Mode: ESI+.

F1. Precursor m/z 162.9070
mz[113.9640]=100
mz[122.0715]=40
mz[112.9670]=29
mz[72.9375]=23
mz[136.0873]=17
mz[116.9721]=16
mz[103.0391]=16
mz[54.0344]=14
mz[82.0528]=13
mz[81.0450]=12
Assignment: Likely inorganic or metal-containing ion. A better scan would help confirm this. (p = 0.78). tR 498 s.

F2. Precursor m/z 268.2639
mz[268.2638]=100 C17H34NO+ precursor
mz[90.9768]=53
mz[226.2531]=46 C15H32N+ (loss of C2H2O)
mz[69.0703]=44 C5H9+
mz[83.0857]=34 C6H11+
mz[97.1013]=22 C7H13+
mz[60.0449]=21 C2H6NO+
mz[57.0704]=21 C4H9+
mz[71.0859]=16 C5H11+
mz[55.0548]=16 C4H7+
Assignment: Ion formula probably C17H34NO+. (p = 0.80). tR 499 s.
Ranked candidates for C17H33NO [M+H]+: N-[(E)-pentadec-2-enyl]acetamide, CCCCCCCCCCCCC=CCNC(C)=O, p=0.37 | other, p=0.63

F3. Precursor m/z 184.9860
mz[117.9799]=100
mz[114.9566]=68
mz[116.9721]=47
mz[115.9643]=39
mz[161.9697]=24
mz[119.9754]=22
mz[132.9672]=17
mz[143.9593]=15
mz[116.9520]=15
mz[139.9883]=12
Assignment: Likely inorganic or metal-containing ion. (p = 0.80). tR 499 s.

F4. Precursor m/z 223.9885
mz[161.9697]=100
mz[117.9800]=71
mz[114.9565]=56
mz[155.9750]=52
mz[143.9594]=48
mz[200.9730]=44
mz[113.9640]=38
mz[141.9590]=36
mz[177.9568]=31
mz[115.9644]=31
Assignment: Likely inorganic or metal-containing ion. (p = 0.80). tR 500 s.

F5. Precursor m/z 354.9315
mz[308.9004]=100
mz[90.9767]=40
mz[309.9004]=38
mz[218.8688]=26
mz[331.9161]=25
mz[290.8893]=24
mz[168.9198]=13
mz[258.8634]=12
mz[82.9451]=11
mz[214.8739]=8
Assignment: Likely inorganic or metal-containing ion. (p = 0.80). tR 500 s.

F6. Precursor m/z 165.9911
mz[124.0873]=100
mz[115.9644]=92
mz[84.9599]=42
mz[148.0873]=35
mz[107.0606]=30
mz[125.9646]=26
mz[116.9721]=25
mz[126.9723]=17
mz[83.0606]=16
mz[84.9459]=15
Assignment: Likely inorganic or metal-containing ion. A better scan would help confirm this. (p = 0.78). tR 500 s.

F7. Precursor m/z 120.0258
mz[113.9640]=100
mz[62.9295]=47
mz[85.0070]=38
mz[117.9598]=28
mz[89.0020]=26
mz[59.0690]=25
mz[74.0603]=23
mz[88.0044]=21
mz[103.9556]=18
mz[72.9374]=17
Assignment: Unassigned. tR 501 s.

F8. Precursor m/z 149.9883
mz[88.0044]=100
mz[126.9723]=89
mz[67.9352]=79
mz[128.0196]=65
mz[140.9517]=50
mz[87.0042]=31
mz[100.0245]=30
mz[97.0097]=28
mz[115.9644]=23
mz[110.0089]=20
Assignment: Likely inorganic or metal-containing ion. A better scan would help confirm this. (p = 0.78). tR 501 s.

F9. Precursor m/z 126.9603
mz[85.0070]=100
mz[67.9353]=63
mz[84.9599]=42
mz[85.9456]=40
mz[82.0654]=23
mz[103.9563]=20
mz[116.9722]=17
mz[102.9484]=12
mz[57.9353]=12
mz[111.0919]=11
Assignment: Likely inorganic or metal-containing ion. A better scan would help confirm this. (p = 0.78). tR 501 s.

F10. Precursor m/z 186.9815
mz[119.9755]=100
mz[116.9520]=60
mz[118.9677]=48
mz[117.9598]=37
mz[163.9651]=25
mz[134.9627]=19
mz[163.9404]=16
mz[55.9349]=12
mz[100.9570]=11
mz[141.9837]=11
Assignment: Likely inorganic or metal-containing ion. (p = 0.80). tR 502 s.

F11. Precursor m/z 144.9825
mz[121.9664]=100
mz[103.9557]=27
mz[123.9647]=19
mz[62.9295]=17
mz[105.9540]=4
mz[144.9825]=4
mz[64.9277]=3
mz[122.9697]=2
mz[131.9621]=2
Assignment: Likely inorganic or metal-containing ion. (p = 0.80). tR 502 s.

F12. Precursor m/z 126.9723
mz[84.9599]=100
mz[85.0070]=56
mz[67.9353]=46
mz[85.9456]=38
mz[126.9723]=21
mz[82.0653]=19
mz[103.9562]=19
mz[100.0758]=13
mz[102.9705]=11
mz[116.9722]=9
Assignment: Likely inorganic or metal-containing ion. A better scan would help confirm this. (p = 0.78). tR 502 s.

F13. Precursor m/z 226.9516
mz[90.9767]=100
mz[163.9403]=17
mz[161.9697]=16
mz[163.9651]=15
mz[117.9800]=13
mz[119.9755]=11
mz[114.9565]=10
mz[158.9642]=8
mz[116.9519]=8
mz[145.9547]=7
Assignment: Likely inorganic or metal-containing ion. (p = 0.80). tR 503 s.

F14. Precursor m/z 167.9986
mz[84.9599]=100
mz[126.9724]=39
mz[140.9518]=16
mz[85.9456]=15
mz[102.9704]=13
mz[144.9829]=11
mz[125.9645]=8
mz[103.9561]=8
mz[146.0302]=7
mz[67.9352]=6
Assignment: Likely inorganic or metal-containing ion. (p = 0.80). tR 503 s.

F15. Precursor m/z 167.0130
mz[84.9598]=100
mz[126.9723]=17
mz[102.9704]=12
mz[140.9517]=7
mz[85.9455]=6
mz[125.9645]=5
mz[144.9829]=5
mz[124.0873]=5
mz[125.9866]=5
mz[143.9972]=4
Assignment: Likely inorganic or metal-containing ion. (p = 0.80). tR 504 s.

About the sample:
Source: Homo sapiens
Acquired on: Q Exactive
Study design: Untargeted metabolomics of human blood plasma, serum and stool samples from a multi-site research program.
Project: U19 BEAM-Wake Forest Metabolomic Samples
Tags: Serum, Plasma, Fecal
